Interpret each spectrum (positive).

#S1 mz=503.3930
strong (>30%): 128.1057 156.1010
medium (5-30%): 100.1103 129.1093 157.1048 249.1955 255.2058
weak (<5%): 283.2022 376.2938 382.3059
Tentatively CNC(CC(C)C)C(=O)N(C)C(CC(C)C)C(=O)N(C)C(CC(C)C)C(=O)NCCc1ccccc1 or a related isomer (C29H50N4O3, [M+H]+). Estimated probability 0.67. tR 7.8 min.
Peak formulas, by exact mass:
  128.1057: C7H14NO+
  156.1010: C8H14NO2+
  249.1955: C15H25N2O+
  255.2058: C14H27N2O2+
Ranked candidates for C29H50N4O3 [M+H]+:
  CNC(CC(C)C)C(=O)N(C)C(CC(C)C)C(=O)N(C)C(CC(C)C)C(=O)NCCc1ccccc1: 0.67
  something else: 0.33

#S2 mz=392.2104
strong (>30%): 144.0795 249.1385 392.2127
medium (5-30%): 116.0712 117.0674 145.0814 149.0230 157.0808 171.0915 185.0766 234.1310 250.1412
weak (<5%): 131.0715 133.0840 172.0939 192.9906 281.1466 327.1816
[M+H]+ of C24H26FN3O; best candidate, uncertain: Biriperone, O=C(CCCN1CCN2Cc3[nH]c4ccccc4c3CC2C1)c1ccc(F)cc1. Estimated probability 0.55. tR 7.8 min.
Peak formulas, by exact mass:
  144.0795: C10H10N+
  171.0915: C8H12FN2O+
  249.1385: C14H18FN2O+ loss of C10H9N
  392.2127: C24H27FN3O+ (precursor)
Ranked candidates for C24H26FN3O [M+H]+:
  Biriperone, O=C(CCCN1CCN2Cc3[nH]c4ccccc4c3CC2C1)c1ccc(F)cc1: 0.55
  something else: 0.45

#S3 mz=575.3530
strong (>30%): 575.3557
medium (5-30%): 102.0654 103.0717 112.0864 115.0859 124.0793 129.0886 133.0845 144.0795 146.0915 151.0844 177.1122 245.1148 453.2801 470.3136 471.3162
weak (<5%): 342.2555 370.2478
Fragments with one fitting formula: 146.0915 C5H12N3O2+, 144.0795 C10H10N+, 115.0859 C5H11N2O+, 102.0654 C3H8N3O+. tR 7.8 min.

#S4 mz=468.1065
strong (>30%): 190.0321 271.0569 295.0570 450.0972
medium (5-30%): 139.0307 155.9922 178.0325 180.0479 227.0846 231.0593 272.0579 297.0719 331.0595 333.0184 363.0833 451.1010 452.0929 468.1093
Tentative composition C20H26N3O4S3+. Estimated probability 0.68. tR 7.9 min.
Peak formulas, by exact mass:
  139.0307: C6H7N2S+
  155.9922: C6H6NS2+
  227.0846: C18H11+
  231.0593: C9H15N2OS2+
  271.0569: C19H11S+ loss of CH15N3O4S2
  295.0570: C10H19N2O2S3+ loss of C10H7NO2
  297.0719: C13H17N2O2S2+ loss of C7H9NO2S
  363.0833: C14H23N2O3S3+ loss of C6H3NO
  468.1093: C20H26N3O4S3+ (precursor)
Ranked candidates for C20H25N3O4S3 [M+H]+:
  COC(=O)C1(C)CSC(CC(O)C2CSC(C3CSC(c4ccccc4O)=N3)N2)=N1 (in silico): 0.11
  something else: 0.89

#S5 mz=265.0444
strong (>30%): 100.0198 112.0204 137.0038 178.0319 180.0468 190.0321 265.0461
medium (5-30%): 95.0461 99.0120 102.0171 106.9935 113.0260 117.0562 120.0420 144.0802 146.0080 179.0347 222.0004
Likely formula C12H12N2OS2 ([M+H]+, ion C12H13N2OS2+). This scan alone may not settle the call. Estimated probability 0.90. tR 7.9 min.
Peak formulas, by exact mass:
  112.0204: C5H6NS+ loss of C7H7NOS
  117.0562: C8H7N+•
  137.0038: C7H5OS+ loss of C5H8N2S
  144.0802: C10H10N+ loss of C2H3NOS2
  146.0080: C5H8NS2+ loss of C7H5NO
  178.0319: C9H8NOS+ loss of C3H5NS
  180.0468: C9H10NOS+ loss of C3H3NS
  265.0461: C12H13N2OS2+ (precursor)
Ranked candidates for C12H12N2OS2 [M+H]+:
  Oc1ccccc1C1=NC(C2N=CCS2)CS1 (in silico): 0.14
  something else: 0.86

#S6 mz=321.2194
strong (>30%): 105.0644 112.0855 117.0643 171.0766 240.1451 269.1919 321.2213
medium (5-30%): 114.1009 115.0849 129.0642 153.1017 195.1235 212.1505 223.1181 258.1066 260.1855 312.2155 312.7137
Fragments with one fitting formula: 117.0643 C4H9N2O2+, 112.0855 C5H10N3+, 105.0644 C3H9N2O2+. tR 8.0 min.

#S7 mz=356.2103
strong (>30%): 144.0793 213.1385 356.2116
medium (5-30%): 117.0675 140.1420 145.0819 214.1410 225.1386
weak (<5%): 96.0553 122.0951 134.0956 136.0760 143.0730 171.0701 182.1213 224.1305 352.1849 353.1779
Tentative composition C24H26N3+. tR 7.5 min.

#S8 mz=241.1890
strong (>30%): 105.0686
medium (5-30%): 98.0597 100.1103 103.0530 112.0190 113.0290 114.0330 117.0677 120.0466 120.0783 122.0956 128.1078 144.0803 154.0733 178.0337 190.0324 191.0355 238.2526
Candidate ion formulas, none certain: C13H25N2O2+ (38% of fragment height). Fragments with one fitting formula: 122.0956 C8H12N+, 98.0597 C5H8NO+. tR 7.7 min.

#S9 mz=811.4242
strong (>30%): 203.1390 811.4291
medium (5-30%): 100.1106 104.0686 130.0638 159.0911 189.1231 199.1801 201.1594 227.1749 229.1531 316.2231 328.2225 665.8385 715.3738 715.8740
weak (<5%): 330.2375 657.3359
Fragments with one fitting formula: 159.0911 C10H11N2+, 130.0638 C9H8N+, 100.1106 C6H14N+. Often a marker: 159.0911 (tryptophan immonium), 130.0638 (indole methylene); isomers are possible. tR 7.9 min.

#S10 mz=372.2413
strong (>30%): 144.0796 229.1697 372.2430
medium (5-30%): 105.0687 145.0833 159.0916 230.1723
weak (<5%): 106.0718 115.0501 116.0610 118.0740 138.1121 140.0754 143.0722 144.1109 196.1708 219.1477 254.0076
Fragments with one fitting formula: 144.0796 C10H10N+, 105.0687 C8H9+. tR 8.1 min.

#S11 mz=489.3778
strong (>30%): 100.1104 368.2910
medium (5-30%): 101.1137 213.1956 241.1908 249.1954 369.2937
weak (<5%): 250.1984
Likely formula C28H48N4O3 ([M+H]+, ion C28H49N4O3+). This scan alone may not settle the call. Estimated probability 0.84. tR 7.6 min.
Peak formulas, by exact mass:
  100.1104: C6H14N+
  213.1956: C12H25N2O+
  249.1954: C15H25N2O+

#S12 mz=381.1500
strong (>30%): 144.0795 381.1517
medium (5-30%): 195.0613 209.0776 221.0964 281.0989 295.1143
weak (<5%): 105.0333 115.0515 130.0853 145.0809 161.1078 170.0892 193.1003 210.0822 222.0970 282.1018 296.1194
Likely formula C17H26O8 ([M+Na]+, ion C17H26NaO8+). This scan alone may not settle the call. Estimated probability 0.92. tR 8.0 min.
Peak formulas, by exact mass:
  105.0333: C7H5O+
  193.1003: C15H13+ loss of C2H13NaO8
  195.0613: C8H12NaO4+ loss of C9H14O4
  209.0776: C9H14NaO4+ loss of C8H12O4
  381.1517: C17H26NaO8+ (precursor)
Ranked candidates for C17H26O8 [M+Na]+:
  CC1CCC(=O)OC(C)CC(=O)OC(C)CC(=O)OC(C)CC(=O)O1 (in silico): 0.14
  CCC1CC(=O)OC(C)CC(=O)OC(C)CC(=O)OC(C)CC(=O)O1 (in silico): 0.04
  something else: 0.82

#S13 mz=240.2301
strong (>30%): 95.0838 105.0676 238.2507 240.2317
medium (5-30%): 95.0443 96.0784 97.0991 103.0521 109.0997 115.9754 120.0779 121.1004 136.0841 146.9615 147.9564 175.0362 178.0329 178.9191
The ion is C15H30NO+. This scan alone may not settle the call. Some main peaks are unassigned, so the spectrum may be mixed. tR 8.1 min.

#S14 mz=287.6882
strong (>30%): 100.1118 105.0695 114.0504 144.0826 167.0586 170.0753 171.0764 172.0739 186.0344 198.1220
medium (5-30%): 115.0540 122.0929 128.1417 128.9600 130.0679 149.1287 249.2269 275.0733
No confident match or formula. tR 7.4 min.

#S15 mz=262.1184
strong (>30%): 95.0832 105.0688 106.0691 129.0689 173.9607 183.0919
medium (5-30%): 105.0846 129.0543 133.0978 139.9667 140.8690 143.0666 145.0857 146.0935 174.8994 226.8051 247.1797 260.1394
Fragments with one fitting formula: 145.0857 C7H13O3+, 129.0689 C10H9+, 129.0543 C6H9O3+, 105.0688 C8H9+. tR 7.4 min.

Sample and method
Organism: Xenorhabdus
Mass spectrometer: impact
Preparation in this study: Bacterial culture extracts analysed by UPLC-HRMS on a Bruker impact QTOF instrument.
Study: Xenorhabdus Photorhabdus GoetheUni
